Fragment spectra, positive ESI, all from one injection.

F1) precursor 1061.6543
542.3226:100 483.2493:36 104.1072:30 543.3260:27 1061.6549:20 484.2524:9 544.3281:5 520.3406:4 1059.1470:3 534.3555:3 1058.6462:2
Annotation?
Ion formula probably C52H100N2NaO14P2+. Much of the strong signal is not assigned to this ion. Observed at 6.8 min.

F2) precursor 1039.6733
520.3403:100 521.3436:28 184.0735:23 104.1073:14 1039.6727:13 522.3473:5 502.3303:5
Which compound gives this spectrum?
Ion formula probably C52H101N2O14P2+. Much of the strong signal is not assigned to this ion. Observed at 6.9 min.

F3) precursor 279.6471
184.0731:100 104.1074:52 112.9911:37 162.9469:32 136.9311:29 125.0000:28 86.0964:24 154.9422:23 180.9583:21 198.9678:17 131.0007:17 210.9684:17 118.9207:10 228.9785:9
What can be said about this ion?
Reads as inorganic or metal-containing ion. This scan alone may not settle the call. Observed at 6.9 min.

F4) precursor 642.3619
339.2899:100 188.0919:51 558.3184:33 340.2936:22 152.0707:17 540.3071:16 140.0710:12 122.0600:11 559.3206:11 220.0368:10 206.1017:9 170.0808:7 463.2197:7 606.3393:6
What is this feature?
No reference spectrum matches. No formula scored well. By mass alone: 152.0707 C8H10NO2+, 140.0710 C7H10NO2+, 122.0600 C7H8NO+. Observed at 7.0 min.

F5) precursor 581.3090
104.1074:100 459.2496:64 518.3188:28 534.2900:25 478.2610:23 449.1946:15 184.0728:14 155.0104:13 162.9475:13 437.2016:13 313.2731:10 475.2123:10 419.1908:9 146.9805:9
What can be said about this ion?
Ion formula probably C27H50O11P+. This scan alone may not settle the call. Much of the strong signal is not assigned to this ion. Observed at 7.0 min.

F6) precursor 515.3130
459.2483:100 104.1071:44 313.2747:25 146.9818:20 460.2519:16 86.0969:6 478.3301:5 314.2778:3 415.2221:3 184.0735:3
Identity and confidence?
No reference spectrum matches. Formula candidates: C29H43N2O6+ 0.08. By mass alone: 104.1071 C5H14NO+, 86.0969 C5H12N+. Observed at 7.1 min.

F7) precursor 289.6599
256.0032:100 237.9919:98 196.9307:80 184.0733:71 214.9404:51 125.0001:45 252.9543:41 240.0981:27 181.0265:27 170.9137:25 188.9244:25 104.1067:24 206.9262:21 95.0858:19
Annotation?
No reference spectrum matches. No formula scored well. Observed at 7.2 min.

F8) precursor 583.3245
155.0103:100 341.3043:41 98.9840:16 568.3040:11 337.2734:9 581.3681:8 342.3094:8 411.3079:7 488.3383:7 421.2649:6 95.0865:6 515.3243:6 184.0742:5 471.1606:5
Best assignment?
Likely the lipid LPI 18:0 (C27H53O12P, [M+H-H2O]+). Observed at 7.5 min.
Assigned peaks: 341.3043 C21H41O3+ | 337.2734 C21H37O3+ | 155.0103 C3H8O5P+ | 98.9840 H4O4P+ | 95.0865 C7H11+

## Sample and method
Source given for the study: food metagenome
Acquired on: maXis
Run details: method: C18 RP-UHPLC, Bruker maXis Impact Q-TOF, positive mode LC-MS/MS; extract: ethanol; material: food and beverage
Study: Global Foodomics dataset 3500
Accession: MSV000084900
